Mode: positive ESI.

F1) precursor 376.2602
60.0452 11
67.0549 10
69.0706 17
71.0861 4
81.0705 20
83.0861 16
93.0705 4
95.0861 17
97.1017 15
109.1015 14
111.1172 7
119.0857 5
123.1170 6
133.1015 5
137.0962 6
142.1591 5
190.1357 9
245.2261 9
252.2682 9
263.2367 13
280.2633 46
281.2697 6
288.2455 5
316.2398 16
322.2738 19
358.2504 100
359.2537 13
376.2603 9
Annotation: Ion formula probably C20H39ClNO3+. Observed at 11.7 min.

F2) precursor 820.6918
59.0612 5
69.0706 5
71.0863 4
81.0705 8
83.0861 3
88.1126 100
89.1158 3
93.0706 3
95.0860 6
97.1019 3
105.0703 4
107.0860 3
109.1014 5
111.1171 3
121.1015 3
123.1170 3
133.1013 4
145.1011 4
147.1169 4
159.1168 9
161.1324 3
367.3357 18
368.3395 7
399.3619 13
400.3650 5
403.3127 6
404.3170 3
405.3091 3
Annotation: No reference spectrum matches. No formula scored well. Low-mass fragments fit 159.1168 C12H15+, 109.1014 C8H13+, 95.0860 C7H11+, 88.1126 C5H14N+, 81.0705 C6H9+, 59.0612 C2H7N2+. Observed at 12.0 min.

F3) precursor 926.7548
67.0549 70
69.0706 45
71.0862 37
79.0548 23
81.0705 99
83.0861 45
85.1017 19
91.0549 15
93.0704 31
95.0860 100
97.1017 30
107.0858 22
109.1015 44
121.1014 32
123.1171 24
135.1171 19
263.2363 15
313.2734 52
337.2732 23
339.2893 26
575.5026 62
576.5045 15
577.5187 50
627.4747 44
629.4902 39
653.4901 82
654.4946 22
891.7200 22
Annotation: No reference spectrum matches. No formula scored well. Mass differences fit H2O + NH3 to 891.7200. Low-mass fragments fit 121.1014 C9H13+, 109.1015 C8H13+, 95.0860 C7H11+, 83.0861 C6H11+, 81.0705 C6H9+, 71.0862 C5H11+, 69.0706 C5H9+, 67.0549 C5H7+. Observed at 12.0 min.

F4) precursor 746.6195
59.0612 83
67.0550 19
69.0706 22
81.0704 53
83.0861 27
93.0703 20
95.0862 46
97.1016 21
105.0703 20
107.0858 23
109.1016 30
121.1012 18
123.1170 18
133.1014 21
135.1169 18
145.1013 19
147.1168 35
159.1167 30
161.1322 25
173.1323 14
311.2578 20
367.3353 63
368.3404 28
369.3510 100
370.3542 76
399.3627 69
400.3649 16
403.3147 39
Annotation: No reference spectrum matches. No formula scored well. Low-mass fragments fit 147.1168 C11H15+, 109.1016 C8H13+, 107.0858 C8H11+, 95.0862 C7H11+, 83.0861 C6H11+, 81.0704 C6H9+, 69.0706 C5H9+, 59.0612 C2H7N2+. Observed at 12.0 min.

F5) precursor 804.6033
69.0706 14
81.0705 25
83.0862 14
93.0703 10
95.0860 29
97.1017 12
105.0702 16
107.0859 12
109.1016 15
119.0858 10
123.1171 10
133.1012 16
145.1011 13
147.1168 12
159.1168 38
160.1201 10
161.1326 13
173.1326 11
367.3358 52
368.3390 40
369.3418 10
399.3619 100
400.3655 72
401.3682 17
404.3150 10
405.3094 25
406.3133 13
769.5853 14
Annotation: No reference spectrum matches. No formula scored well. Low-mass fragments fit 159.1168 C12H15+, 133.1012 C10H13+, 109.1016 C8H13+, 105.0702 C8H9+, 95.0860 C7H11+, 83.0862 C6H11+, 81.0705 C6H9+, 69.0706 C5H9+. Observed at 12.7 min.

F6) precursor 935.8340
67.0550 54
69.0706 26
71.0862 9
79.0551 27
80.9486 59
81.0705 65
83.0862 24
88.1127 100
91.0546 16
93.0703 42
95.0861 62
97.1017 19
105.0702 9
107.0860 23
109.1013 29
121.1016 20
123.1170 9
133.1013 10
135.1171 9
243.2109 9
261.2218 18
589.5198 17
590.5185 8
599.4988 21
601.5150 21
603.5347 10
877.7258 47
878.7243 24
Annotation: Ion formula probably C57H111N2O7+. Another ion of the same compound would help confirm this. Observed at 12.8 min.

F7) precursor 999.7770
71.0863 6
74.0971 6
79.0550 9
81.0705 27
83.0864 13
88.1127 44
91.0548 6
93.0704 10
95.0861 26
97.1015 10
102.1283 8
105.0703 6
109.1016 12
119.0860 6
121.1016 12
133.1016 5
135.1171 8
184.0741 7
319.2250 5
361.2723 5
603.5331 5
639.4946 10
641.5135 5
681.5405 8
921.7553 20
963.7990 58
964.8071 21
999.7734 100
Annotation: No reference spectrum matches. No formula scored well. Mass differences fit HCl to 963.7990. Low-mass fragments fit 121.1016 C9H13+, 109.1016 C8H13+, 97.1015 C7H13+, 95.0861 C7H11+, 93.0704 C7H9+, 88.1127 C5H14N+, 83.0864 C6H11+, 81.0705 C6H9+. Observed at 12.9 min.

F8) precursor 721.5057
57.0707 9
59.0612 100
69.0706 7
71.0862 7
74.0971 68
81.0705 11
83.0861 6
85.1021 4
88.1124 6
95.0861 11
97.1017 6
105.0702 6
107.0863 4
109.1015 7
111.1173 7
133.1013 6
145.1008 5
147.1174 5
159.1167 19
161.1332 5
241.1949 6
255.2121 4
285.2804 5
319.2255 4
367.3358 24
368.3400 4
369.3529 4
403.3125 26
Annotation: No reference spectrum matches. No formula scored well. Low-mass fragments fit 111.1173 C8H15+, 95.0861 C7H11+, 81.0705 C6H9+, 74.0971 C4H12N+, 71.0862 C5H11+, 69.0706 C5H9+, 59.0612 C2H7N2+, 57.0707 C4H9+. Observed at 13.2 min.

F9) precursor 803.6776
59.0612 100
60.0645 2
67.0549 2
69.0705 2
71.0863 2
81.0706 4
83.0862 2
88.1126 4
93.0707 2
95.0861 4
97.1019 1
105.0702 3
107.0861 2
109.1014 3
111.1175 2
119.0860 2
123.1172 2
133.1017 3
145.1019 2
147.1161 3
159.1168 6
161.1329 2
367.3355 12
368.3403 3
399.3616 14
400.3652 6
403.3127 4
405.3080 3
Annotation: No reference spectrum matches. No formula scored well. Low-mass fragments fit 159.1168 C12H15+, 59.0612 C2H7N2+. Observed at 13.3 min.

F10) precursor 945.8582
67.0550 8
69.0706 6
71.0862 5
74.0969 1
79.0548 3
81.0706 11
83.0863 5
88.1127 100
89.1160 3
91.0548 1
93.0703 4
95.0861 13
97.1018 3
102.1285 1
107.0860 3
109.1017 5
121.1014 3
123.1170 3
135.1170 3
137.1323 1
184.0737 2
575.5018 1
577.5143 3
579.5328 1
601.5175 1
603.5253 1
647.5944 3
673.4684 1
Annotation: The ion is C60H114NO6+. The selected precursor is its M+1 isotope peak. Observed at 13.6 min.

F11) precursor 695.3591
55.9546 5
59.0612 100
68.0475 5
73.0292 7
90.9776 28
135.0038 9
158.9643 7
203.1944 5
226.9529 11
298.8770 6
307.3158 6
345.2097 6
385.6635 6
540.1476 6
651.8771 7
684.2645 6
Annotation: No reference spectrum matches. No formula scored well. Low-mass fragments fit 73.0292 C3H5O2+, 59.0612 C2H7N2+. Observed at 16.8 min.

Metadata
Species: Homo sapiens
Extract: chloroform/methanol (2:1)
Material: plasma
Title: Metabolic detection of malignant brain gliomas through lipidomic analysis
